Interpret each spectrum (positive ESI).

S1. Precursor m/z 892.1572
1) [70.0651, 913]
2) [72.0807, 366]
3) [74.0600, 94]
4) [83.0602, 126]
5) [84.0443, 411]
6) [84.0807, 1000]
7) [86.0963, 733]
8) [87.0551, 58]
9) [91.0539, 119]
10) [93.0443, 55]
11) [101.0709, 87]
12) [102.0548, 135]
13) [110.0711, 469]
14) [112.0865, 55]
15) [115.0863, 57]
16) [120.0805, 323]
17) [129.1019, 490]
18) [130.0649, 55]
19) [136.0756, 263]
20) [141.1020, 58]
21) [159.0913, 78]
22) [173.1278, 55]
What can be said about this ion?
Fragments with one fitting formula: 159.0913 C10H11N2+, 141.1020 C7H13N2O+, 136.0756 C8H10NO+, 130.0649 C9H8N+, 129.1019 C6H13N2O+, 120.0805 C8H10N+, 115.0863 C5H11N2O+, 112.0865 C5H10N3+, 110.0711 C5H8N3+, 102.0548 C4H8NO2+, 101.0709 C4H9N2O+, 93.0443 C5H5N2+, 91.0539 C7H7+, 87.0551 C3H7N2O+, 86.0963 C5H12N+, 84.0807 C5H10N+, 84.0443 C4H6NO+, 83.0602 C4H7N2+, 74.0600 C3H8NO+, 72.0807 C4H10N+, 70.0651 C4H8N+. No formula scored well. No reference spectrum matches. It comes off at 6.1 min.

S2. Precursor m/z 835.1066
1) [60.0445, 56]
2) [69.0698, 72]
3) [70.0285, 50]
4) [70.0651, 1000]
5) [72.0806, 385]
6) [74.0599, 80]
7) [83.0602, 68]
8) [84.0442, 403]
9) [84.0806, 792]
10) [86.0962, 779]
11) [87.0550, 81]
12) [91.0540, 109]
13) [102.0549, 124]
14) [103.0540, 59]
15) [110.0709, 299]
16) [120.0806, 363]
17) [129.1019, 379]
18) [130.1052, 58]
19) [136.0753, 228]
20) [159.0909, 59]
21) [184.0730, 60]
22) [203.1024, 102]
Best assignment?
Fragments with one fitting formula: 159.0909 C10H11N2+, 136.0753 C8H10NO+, 129.1019 C6H13N2O+, 120.0806 C8H10N+, 110.0709 C5H8N3+, 103.0540 C8H7+, 102.0549 C4H8NO2+, 91.0540 C7H7+, 87.0550 C3H7N2O+, 86.0962 C5H12N+, 84.0806 C5H10N+, 84.0442 C4H6NO+, 83.0602 C4H7N2+, 74.0599 C3H8NO+, 72.0806 C4H10N+, 70.0651 C4H8N+, 70.0285 C3H4NO+, 69.0698 C5H9+, 60.0445 C2H6NO+. No formula scored well. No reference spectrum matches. It comes off at 5.9 min.

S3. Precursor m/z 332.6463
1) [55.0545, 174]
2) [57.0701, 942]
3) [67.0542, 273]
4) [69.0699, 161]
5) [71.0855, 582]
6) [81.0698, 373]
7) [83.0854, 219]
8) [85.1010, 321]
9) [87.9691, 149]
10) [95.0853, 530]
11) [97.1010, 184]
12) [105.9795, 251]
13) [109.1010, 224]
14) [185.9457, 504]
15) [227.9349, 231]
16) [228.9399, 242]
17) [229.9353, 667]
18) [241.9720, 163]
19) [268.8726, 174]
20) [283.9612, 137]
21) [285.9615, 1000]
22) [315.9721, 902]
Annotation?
Fragments with one fitting formula: 109.1010 C8H13+, 97.1010 C7H13+, 95.0853 C7H11+, 85.1010 C6H13+, 83.0854 C6H11+, 81.0698 C6H9+, 71.0855 C5H11+, 69.0699 C5H9+, 67.0542 C5H7+, 57.0701 C4H9+, 55.0545 C4H7+. No formula scored well. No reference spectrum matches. It comes off at 5.8 min.

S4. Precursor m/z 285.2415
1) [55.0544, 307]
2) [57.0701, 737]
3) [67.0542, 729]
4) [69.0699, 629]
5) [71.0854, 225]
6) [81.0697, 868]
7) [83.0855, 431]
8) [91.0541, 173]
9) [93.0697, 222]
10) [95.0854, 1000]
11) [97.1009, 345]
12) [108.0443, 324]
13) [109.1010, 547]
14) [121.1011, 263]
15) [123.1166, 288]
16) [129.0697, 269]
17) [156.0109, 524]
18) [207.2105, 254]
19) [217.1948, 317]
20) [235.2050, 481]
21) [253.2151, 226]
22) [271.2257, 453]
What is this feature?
Mass differences fit CH4O to 253.2151. Fragments with one fitting formula: 123.1166 C9H15+, 109.1010 C8H13+, 97.1009 C7H13+, 95.0854 C7H11+, 83.0855 C6H11+, 81.0697 C6H9+, 71.0854 C5H11+, 69.0699 C5H9+, 67.0542 C5H7+, 57.0701 C4H9+, 55.0544 C4H7+. No formula scored well. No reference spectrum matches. It comes off at 3.2 min.

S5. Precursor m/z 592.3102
1) [56.0497, 164] C3H6N+
2) [60.0445, 191] C2H6NO+
3) [70.0651, 147] C4H8N+
4) [72.0807, 115] C4H10N+
5) [84.0443, 187] C4H6NO+
6) [84.0806, 516] C5H10N+
7) [86.0962, 1000] C5H12N+
8) [87.0550, 161] C3H7N2O+
9) [104.0525, 177] C4H10NS+
10) [110.0711, 191] C5H8N3+
11) [115.0499, 154] C4H7N2O2+
12) [129.0656, 112] C5H9N2O2+
13) [129.1021, 219] C6H13N2O+
14) [130.0860, 172] C6H12NO2+
15) [147.1127, 156] C6H15N2O2+
16) [157.0603, 141] C6H9N2O3+
17) [174.0867, 201] C6H12N3O3+
18) [202.0815, 175] C7H12N3O4+
19) [278.1526, 215]
20) [297.1551, 111] C13H21N4O4+
21) [315.1653, 215] C13H23N4O5+
22) [592.3116, 622] precursor
Which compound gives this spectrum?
[M+H]+ of C24H45N7O8S; a weak lead is CCC(C)C(NC(=O)C(CO)NC(=O)C(N)CC(N)=O)C(=O)NC(CCSC)C(=O)NC(CCCCN)C(=O)O or something close to it. It comes off at 1.0 min.
Structure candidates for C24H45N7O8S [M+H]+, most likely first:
- CCC(C)C(NC(=O)C(CO)NC(=O)C(N)CC(N)=O)C(=O)NC(CCSC)C(=O)NC(CCCCN)C(=O)O (0.26)
- none of these (0.74)

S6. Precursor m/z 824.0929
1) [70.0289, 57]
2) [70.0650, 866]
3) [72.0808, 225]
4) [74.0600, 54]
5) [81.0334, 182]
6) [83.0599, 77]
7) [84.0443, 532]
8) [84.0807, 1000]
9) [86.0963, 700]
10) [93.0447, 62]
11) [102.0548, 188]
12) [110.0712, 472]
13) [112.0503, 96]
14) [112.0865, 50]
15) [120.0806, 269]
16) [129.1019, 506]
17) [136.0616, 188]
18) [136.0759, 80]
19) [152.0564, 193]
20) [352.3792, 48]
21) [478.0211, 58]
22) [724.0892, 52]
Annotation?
Fragments with one fitting formula: 136.0759 C8H10NO+, 136.0616 C5H6N5+, 129.1019 C6H13N2O+, 120.0806 C8H10N+, 112.0503 C4H6N3O+, 110.0712 C5H8N3+, 102.0548 C4H8NO2+, 93.0447 C5H5N2+, 86.0963 C5H12N+, 84.0807 C5H10N+, 84.0443 C4H6NO+, 83.0599 C4H7N2+, 81.0334 C5H5O+, 74.0600 C3H8NO+, 72.0808 C4H10N+, 70.0650 C4H8N+, 70.0289 C3H4NO+. No formula scored well. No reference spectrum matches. It comes off at 6.3 min.

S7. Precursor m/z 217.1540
1) [55.0545, 242] C4H7+
2) [56.0497, 98] C3H6N+
3) [58.0653, 140] C3H8N+
4) [60.0446, 107] C2H6NO+
5) [67.0543, 114] C5H7+
6) [69.0698, 119] C5H9+
7) [70.0651, 256] C4H8N+
8) [72.0807, 1000] C4H10N+
9) [81.0698, 104] C6H9+
10) [84.0444, 151] C4H6NO+
11) [84.0805, 258] C5H10N+
12) [86.0963, 242] C5H12N+
13) [91.0541, 279] C7H7+
14) [93.0698, 136] C7H9+
15) [100.0755, 124] C5H10NO+
16) [105.0697, 225] C8H9+
17) [111.0437, 97] C6H7O2+
18) [133.1012, 117]
19) [144.0800, 126]
20) [155.0700, 105]
21) [189.1023, 111]
22) [217.1533, 237] precursor
Annotation?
Best ion formula, uncertain: C10H21N2O3+. It comes off at 0.2 min.

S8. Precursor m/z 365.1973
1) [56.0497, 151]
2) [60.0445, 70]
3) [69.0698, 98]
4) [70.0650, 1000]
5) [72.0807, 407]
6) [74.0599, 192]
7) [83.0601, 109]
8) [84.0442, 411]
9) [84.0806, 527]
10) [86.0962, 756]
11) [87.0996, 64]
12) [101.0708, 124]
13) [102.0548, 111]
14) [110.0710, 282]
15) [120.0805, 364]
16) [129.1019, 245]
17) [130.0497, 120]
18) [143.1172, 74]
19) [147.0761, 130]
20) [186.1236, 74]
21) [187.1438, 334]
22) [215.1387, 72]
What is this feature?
Fragments with one fitting formula: 147.0761 C5H11N2O3+, 130.0497 C5H8NO3+, 129.1019 C6H13N2O+, 120.0805 C8H10N+, 110.0710 C5H8N3+, 102.0548 C4H8NO2+, 101.0708 C4H9N2O+, 86.0962 C5H12N+, 84.0806 C5H10N+, 84.0442 C4H6NO+, 83.0601 C4H7N2+, 74.0599 C3H8NO+, 72.0807 C4H10N+, 70.0650 C4H8N+, 69.0698 C5H9+, 60.0445 C2H6NO+, 56.0497 C3H6N+. No formula scored well. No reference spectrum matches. It comes off at 1.3 min.

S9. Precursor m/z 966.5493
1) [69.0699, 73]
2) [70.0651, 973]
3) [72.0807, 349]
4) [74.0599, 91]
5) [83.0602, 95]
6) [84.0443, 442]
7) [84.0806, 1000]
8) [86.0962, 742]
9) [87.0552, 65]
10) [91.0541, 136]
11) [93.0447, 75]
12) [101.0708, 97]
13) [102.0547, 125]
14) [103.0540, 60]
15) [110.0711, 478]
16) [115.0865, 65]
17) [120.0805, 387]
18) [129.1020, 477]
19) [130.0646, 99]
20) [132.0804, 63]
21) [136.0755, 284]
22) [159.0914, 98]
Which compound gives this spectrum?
Fragments with one fitting formula: 159.0914 C10H11N2+, 136.0755 C8H10NO+, 132.0804 C9H10N+, 130.0646 C9H8N+, 129.1020 C6H13N2O+, 120.0805 C8H10N+, 115.0865 C5H11N2O+, 110.0711 C5H8N3+, 103.0540 C8H7+, 102.0547 C4H8NO2+, 101.0708 C4H9N2O+, 93.0447 C5H5N2+, 91.0541 C7H7+, 87.0552 C3H7N2O+, 86.0962 C5H12N+, 84.0806 C5H10N+, 84.0443 C4H6NO+, 83.0602 C4H7N2+, 74.0599 C3H8NO+, 72.0807 C4H10N+, 70.0651 C4H8N+, 69.0699 C5H9+. No formula scored well. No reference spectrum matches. It comes off at 6.0 min.

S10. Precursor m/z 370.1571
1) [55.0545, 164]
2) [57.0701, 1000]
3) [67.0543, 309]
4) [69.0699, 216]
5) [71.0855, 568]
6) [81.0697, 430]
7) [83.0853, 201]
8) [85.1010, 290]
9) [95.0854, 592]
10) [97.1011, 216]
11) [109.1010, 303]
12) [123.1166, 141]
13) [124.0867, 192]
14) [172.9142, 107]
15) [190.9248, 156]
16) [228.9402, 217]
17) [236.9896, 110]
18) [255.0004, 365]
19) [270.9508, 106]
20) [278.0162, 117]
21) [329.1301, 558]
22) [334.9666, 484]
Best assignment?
Fragments with one fitting formula: 124.0867 C6H10N3+, 123.1166 C9H15+, 109.1010 C8H13+, 97.1011 C7H13+, 95.0854 C7H11+, 85.1010 C6H13+, 83.0853 C6H11+, 81.0697 C6H9+, 71.0855 C5H11+, 69.0699 C5H9+, 67.0543 C5H7+, 57.0701 C4H9+, 55.0545 C4H7+. Tentative formulas, best first: C20H24N3O2S+, score 0.50. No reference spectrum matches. It comes off at 5.7 min.

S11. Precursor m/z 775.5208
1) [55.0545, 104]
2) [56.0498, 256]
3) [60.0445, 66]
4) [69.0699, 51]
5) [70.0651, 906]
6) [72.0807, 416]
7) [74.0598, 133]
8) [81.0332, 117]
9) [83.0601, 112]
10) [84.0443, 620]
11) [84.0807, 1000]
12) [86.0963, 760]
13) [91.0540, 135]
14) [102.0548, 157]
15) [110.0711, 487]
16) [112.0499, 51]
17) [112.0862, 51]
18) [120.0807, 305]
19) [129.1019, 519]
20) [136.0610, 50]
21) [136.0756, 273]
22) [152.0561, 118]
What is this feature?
Fragments with one fitting formula: 136.0756 C8H10NO+, 129.1019 C6H13N2O+, 120.0807 C8H10N+, 112.0862 C5H10N3+, 112.0499 C4H6N3O+, 110.0711 C5H8N3+, 102.0548 C4H8NO2+, 91.0540 C7H7+, 86.0963 C5H12N+, 84.0807 C5H10N+, 84.0443 C4H6NO+, 83.0601 C4H7N2+, 81.0332 C5H5O+, 74.0598 C3H8NO+, 72.0807 C4H10N+, 70.0651 C4H8N+, 69.0699 C5H9+, 60.0445 C2H6NO+, 56.0498 C3H6N+, 55.0545 C4H7+. No formula scored well. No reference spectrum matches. It comes off at 6.2 min.

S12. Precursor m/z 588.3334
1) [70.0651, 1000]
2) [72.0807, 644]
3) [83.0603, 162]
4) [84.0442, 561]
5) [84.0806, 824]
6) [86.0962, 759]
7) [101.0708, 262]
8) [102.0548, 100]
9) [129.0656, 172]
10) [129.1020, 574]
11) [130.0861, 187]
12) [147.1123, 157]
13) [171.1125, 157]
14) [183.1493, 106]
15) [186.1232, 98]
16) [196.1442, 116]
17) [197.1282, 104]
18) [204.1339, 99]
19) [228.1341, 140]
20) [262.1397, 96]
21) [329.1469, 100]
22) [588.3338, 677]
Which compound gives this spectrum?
Fragments with one fitting formula: 171.1125 C8H15N2O2+, 147.1123 C6H15N2O2+, 130.0861 C6H12NO2+, 129.1020 C6H13N2O+, 129.0656 C5H9N2O2+, 102.0548 C4H8NO2+, 101.0708 C4H9N2O+, 86.0962 C5H12N+, 84.0806 C5H10N+, 84.0442 C4H6NO+, 83.0603 C4H7N2+, 72.0807 C4H10N+, 70.0651 C4H8N+. No formula scored well. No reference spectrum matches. It comes off at 1.0 min.

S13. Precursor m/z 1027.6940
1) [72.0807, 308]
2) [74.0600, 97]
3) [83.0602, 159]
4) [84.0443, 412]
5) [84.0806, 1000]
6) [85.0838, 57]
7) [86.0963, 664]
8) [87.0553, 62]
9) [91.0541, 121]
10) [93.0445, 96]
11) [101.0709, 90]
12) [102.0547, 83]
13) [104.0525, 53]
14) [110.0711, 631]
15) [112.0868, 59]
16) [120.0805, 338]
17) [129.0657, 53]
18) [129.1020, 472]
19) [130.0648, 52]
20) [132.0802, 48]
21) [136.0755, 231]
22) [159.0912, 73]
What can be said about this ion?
Fragments with one fitting formula: 159.0912 C10H11N2+, 136.0755 C8H10NO+, 130.0648 C9H8N+, 129.1020 C6H13N2O+, 129.0657 C5H9N2O2+, 120.0805 C8H10N+, 112.0868 C5H10N3+, 110.0711 C5H8N3+, 102.0547 C4H8NO2+, 101.0709 C4H9N2O+, 93.0445 C5H5N2+, 91.0541 C7H7+, 87.0553 C3H7N2O+, 86.0963 C5H12N+, 84.0806 C5H10N+, 84.0443 C4H6NO+, 83.0602 C4H7N2+, 74.0600 C3H8NO+, 72.0807 C4H10N+. No formula scored well. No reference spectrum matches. It comes off at 6.1 min.

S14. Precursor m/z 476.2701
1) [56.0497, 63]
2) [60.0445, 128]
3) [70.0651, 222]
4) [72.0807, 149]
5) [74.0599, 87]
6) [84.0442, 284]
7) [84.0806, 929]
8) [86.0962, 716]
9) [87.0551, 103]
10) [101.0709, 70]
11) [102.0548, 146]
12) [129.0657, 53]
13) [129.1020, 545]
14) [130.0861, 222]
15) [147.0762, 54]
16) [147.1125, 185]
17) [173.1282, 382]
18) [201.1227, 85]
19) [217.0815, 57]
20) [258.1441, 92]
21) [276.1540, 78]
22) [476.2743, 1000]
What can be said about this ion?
Tentative formulas, best first: C20H38N5O8+, score 0.50. Top candidate: [M+H]+ of C20H37N5O8. Under C20H38N5O8+: peaks explained: 276.1540 C11H22N3O5+, 258.1441 C11H20N3O4+, 217.0815 C8H13N2O5+, 201.1227 C9H17N2O3+, 173.1282 C8H17N2O2+, 147.1125 C6H15N2O2+, 147.0762 C5H11N2O3+, 130.0861 C6H12NO2+, 129.1020 C6H13N2O+, 129.0657 C5H9N2O2+, 102.0548 C4H8NO2+, 101.0709 C4H9N2O+, 87.0551 C3H7N2O+, 86.0962 C5H12N+, 84.0806 C5H10N+, 84.0442 C4H6NO+, 74.0599 C3H8NO+, 72.0807 C4H10N+, 70.0651 C4H8N+, 60.0445 C2H6NO+, 56.0497 C3H6N+. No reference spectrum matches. It comes off at 0.4 min.

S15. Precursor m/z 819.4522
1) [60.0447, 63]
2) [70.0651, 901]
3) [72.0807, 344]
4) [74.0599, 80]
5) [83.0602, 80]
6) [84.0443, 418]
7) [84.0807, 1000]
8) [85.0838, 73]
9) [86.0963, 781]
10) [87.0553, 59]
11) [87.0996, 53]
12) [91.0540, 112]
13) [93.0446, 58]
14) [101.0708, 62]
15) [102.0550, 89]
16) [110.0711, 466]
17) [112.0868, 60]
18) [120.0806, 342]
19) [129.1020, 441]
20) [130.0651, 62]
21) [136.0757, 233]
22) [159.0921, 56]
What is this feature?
Fragments with one fitting formula: 136.0757 C8H10NO+, 130.0651 C9H8N+, 129.1020 C6H13N2O+, 120.0806 C8H10N+, 112.0868 C5H10N3+, 110.0711 C5H8N3+, 102.0550 C4H8NO2+, 101.0708 C4H9N2O+, 93.0446 C5H5N2+, 91.0540 C7H7+, 87.0553 C3H7N2O+, 86.0963 C5H12N+, 84.0807 C5H10N+, 84.0443 C4H6NO+, 83.0602 C4H7N2+, 74.0599 C3H8NO+, 72.0807 C4H10N+, 70.0651 C4H8N+, 60.0447 C2H6NO+. No formula scored well. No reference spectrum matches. It comes off at 6.1 min.

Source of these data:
Source: Mus musculus
Instrument: Q Exactive
Preparation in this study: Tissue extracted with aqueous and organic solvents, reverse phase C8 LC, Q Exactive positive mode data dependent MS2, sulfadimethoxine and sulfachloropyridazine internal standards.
Run details: distance from anus: 50 cm; treatment: uninfected control; health: healthy; time: 12 days post infection; setting: duodenum; method: C8 reverse phase, positive mode, Q Exactive ddMS2; material: small intestine tissue
Project: Mice GIMap Small-Intestine Positive
Accession: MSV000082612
